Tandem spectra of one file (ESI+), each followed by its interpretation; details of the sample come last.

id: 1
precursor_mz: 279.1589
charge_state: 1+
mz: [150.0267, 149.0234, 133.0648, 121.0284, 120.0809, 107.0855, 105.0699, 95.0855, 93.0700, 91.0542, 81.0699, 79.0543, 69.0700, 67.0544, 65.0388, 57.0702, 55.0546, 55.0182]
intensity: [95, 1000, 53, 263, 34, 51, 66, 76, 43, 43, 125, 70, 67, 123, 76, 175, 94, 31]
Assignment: [M+H]+ of C16H22O4; a weak lead is Dibutyl phthalate, CCCCOC(=O)c1ccccc1C(=O)OCCCC or something close to it. Class: Benzene and substituted derivatives. (p = 0.53). RT 4.2 min.
Candidates for C16H22O4 [M+H]+, with the chance of each: Dibutyl phthalate, CCCCOC(=O)c1ccccc1C(=O)OCCCC: 0.53; Diisobutyl phthalate, CC(C)COC(=O)c1ccccc1C(=O)OCC(C)C: 0.08; none of these: 0.39
Peaks: 149.0234 C8H5O3+ loss of C8H18O; 133.0648 C9H9O+ loss of C7H14O3; 121.0284 C7H5O2+ loss of C9H18O2; 107.0855 C8H11+ loss of C8H12O4; 105.0699 C8H9+ loss of C8H14O4; 95.0855 C7H11+ loss of C9H12O4; 93.0700 C7H9+ loss of C9H14O4; 91.0542 C7H7+ loss of C9H16O4; 81.0699 C6H9+ loss of C10H14O4; 79.0543 C6H7+; 69.0700 C5H9+; 67.0544 C5H7+; 65.0388 C5H5+; 57.0702 C4H9+; 55.0546 C4H7+

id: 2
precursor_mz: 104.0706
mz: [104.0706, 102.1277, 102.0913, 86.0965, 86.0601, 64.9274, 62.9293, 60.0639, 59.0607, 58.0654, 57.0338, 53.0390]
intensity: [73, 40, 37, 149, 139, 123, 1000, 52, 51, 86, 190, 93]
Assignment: Ion C4H10NO2+, likely [M+H]+ of C4H9NO2; structure open. Much of the strong signal is not assigned to this ion. RT 4.3 min.

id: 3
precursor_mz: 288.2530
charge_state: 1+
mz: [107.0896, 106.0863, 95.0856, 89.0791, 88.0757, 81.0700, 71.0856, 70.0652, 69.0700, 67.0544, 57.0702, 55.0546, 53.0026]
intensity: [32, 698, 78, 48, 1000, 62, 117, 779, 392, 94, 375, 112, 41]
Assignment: Ion formula probably C16H34NO3+. A better scan would help confirm this. (p = 0.89). RT 4.3 min.
Peaks: 106.0863 C4H12NO2+ loss of C12H22O; 95.0856 C7H11+ loss of C9H23NO3; 88.0757 C4H10NO+; 81.0700 C6H9+; 71.0856 C5H11+; 70.0652 C4H8N+; 69.0700 C5H9+; 67.0544 C5H7+; 57.0702 C4H9+; 55.0546 C4H7+; 53.0026 C3HO+

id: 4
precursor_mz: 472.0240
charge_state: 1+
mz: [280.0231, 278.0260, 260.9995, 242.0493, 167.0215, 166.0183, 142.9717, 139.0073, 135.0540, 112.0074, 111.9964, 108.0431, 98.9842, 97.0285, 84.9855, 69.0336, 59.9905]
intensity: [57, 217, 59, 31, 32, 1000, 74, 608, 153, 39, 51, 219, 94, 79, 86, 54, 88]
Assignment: [M+H]+ of C16H15ClN5O6PS; a weak lead is 8-(4-chlorophenylthio)-cAMP, Nc1ncnc2c1nc(Sc1ccc(Cl)cc1)n2C1OC2COP(=O)(O)OC2C1O or something close to it. Class: Purine nucleotides. (p = 0.52). RT 4.3 min.
Candidates for C16H15ClN5O6PS [M+H]+, with the chance of each: 8-(4-chlorophenylthio)-cAMP, Nc1ncnc2c1nc(Sc1ccc(Cl)cc1)n2C1OC2COP(=O)(O)OC2C1O: 0.48; none of these: 0.52
Peaks: 135.0540 C5H5N5+•; 111.9964 C3H2N3S+; 108.0431 C4H4N4+•; 84.9855 C2HN2S+; 69.0336 C4H5O+; 59.9905 CH2NS+

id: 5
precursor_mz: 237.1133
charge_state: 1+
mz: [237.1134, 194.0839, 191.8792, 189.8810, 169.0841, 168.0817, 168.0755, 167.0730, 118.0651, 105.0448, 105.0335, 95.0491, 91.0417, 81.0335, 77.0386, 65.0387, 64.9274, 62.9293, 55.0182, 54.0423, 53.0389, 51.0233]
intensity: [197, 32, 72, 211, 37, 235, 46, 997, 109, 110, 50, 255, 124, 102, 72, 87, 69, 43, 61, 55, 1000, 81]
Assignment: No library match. Tentative formulas, best first: C14H13N4+ (52% of fragment height). The first would be C14H12N4 as [M+H]+. If C14H13N4+: fragments: 168.0817 C12H10N+, 118.0651 C8H8N+, 105.0448 C6H5N2+, 77.0386 C6H5+, 65.0387 C5H5+, 53.0389 C4H5+, 51.0233 C4H3+. RT 4.3 min.

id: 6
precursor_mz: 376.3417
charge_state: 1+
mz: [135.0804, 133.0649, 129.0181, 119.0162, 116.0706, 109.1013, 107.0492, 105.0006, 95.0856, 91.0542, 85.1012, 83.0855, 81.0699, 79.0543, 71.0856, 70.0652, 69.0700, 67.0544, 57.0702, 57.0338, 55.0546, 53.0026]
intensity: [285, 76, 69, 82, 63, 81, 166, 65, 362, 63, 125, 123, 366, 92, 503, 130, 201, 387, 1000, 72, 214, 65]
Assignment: A weak lead: MG 18:0, C21H42O4, [M+NH4]+. (p = 0.50). RT 4.3 min.
Peaks: 135.0804 C9H11O+; 109.1013 C8H13+; 107.0492 C7H7O+; 95.0856 C7H11+; 91.0542 C7H7+; 85.1012 C6H13+; 83.0855 C6H11+; 81.0699 C6H9+; 79.0543 C6H7+; 71.0856 C5H11+; 69.0700 C5H9+; 67.0544 C5H7+; 57.0702 C4H9+; 57.0338 C3H5O+; 55.0546 C4H7+; 53.0026 C3HO+

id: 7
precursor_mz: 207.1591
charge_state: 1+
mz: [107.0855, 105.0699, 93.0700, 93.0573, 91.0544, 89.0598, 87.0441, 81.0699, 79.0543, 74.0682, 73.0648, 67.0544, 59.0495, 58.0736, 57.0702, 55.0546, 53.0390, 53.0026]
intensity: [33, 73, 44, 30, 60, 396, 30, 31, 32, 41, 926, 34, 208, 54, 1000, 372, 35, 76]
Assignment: [M+H]+ of C10H22O4; a weak lead is Triethylene glycol monobutyl ether, CCCCOCCOCCOCCO or something close to it. Class: Organooxygen compounds. (p = 0.50). RT 4.3 min.
Candidates for C10H22O4 [M+H]+, with the chance of each: Triethylene glycol monobutyl ether, CCCCOCCOCCOCCO: 0.36; none of these: 0.64
Peaks: 105.0699 C8H9+ loss of C2H14O4; 93.0700 C7H9+ loss of C3H14O4; 91.0544 C7H7+ loss of C3H16O4; 89.0598 C4H9O2+ loss of C6H14O2; 73.0648 C4H9O+ loss of C6H14O3; 59.0495 C3H7O+ loss of C7H16O3; 57.0702 C4H9+ loss of C6H14O4; 55.0546 C4H7+ loss of C6H16O4; 53.0026 C3HO+ loss of C7H22O3

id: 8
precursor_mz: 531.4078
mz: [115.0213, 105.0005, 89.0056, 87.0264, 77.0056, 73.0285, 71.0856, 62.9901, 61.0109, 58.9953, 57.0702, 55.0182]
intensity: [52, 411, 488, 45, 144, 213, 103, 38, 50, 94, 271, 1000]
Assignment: Ion formula probably C30H59O5S+. Class: Carboxylic acids and derivatives. (p = 0.77). RT 4.4 min.
Peaks: 115.0213 C5H7OS+; 105.0005 C3H5O2S+; 89.0056 C3H5OS+; 87.0264 C4H7S+; 77.0056 C2H5OS+; 73.0285 C3H5O2+; 71.0856 C5H11+; 61.0109 C2H5S+; 58.9953 C2H3S+; 57.0702 C4H9+; 55.0182 C3H3O+

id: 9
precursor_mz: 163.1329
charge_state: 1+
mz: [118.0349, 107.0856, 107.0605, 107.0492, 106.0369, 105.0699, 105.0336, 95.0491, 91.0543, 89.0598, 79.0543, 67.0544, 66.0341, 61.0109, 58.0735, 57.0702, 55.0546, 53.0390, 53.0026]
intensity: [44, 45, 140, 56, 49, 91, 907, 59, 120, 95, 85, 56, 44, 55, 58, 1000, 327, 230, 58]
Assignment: Ion C8H19O3+, likely [M+H]+ of C8H18O3; structure open. (p = 0.76). RT 4.4 min.
Peaks: 89.0598 C4H9O2+ loss of C4H10O; 79.0543 C6H7+ loss of C2H12O3; 67.0544 C5H7+ loss of C3H12O3; 57.0702 C4H9+ loss of C4H10O3; 55.0546 C4H7+ loss of C4H12O3; 53.0390 C4H5+ loss of C4H14O3

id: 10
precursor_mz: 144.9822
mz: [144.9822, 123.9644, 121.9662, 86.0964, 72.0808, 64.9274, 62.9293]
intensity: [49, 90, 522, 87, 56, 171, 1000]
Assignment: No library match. Formula: undetermined. RT 4.4 min.

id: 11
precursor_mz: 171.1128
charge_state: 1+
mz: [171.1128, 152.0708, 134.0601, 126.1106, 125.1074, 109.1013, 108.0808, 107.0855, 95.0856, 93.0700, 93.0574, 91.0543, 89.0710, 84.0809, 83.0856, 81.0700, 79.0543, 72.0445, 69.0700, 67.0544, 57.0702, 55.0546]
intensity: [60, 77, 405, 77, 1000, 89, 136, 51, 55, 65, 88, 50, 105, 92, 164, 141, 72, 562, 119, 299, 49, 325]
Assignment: Composition C8H15N2O2+; not identified further. A better scan would help confirm this. (p = 0.94). RT 4.4 min.
Peaks: 171.1128 C8H15N2O2+ precursor; 125.1074 C7H13N2+ loss of CH2O2; 108.0808 C7H10N+ loss of CH5NO2; 95.0856 C7H11+ loss of CH4N2O2; 93.0700 C7H9+ loss of CH6N2O2; 91.0543 C7H7+ loss of CH8N2O2; 89.0710 C3H9N2O+ loss of C5H6O; 84.0809 C5H10N+ loss of C3H5NO2; 83.0856 C6H11+ loss of C2H4N2O2; 81.0700 C6H9+ loss of C2H6N2O2; 79.0543 C6H7+ loss of C2H8N2O2; 72.0445 C3H6NO+ loss of C5H9NO; 69.0700 C5H9+ loss of C3H6N2O2; 67.0544 C5H7+ loss of C3H8N2O2; 57.0702 C4H9+ loss of C4H6N2O2; 55.0546 C4H7+ loss of C4H8N2O2

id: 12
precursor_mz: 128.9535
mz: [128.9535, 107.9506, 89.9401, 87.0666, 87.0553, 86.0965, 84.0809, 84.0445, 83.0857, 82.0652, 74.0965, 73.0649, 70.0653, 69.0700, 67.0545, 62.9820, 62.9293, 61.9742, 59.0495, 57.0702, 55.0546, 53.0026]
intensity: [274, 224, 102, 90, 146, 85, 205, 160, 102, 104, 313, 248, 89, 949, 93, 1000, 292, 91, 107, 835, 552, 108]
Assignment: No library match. Formula: undetermined. RT 4.4 min.

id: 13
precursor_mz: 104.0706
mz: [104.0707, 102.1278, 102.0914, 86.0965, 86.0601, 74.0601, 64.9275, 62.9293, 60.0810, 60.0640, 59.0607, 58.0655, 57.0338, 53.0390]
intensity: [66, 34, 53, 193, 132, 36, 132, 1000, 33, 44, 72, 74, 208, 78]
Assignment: Ion C4H10NO2+, likely [M+H]+ of C4H9NO2; structure open. Much of the strong signal is not assigned to this ion. RT 4.4 min.

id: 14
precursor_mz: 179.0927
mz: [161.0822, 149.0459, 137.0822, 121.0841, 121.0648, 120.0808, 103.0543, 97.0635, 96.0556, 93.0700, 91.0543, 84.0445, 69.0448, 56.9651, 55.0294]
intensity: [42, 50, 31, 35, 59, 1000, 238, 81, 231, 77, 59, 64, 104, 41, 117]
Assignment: Composition C8H11N4O+; not identified further. RT 4.5 min.

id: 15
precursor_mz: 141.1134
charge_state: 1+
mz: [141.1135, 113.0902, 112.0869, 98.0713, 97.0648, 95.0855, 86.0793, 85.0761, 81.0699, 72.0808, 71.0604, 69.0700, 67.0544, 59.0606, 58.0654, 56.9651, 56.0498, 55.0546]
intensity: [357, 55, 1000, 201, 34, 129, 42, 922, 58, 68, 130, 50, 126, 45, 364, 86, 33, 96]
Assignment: Likely Methenamine, C1N2CN3CN1CN(C2)C3 (C6H12N4, [M+H]+). Class: Diazinanes. (p = 0.86). RT 4.5 min.
Candidates for C6H12N4 [M+H]+, with the chance of each: Methenamine, C1N2CN3CN1CN(C2)C3: 0.86; none of these: 0.14
Peaks: 141.1135 C6H13N4+ precursor; 112.0869 C5H10N3+ loss of CH3N; 98.0713 C4H8N3+ loss of C2H5N; 85.0761 C4H9N2+ loss of C2H4N2; 72.0808 C4H10N+ loss of C2H3N3; 71.0604 C3H7N2+ loss of C3H6N2; 59.0606 C2H7N2+ loss of C4H6N2; 58.0654 C3H8N+ loss of C3H5N3; 55.0546 C4H7+ loss of C2H6N4

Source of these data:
Species: Escherichia coli
Mass spectrometer: Exactive (Thermo Scientific)
Project: MetaboLights MTBLS464 - GNPS Untargeted Metabolomics To Ascertain Antibiotic Modes of Action
Tags: Escherichia coli
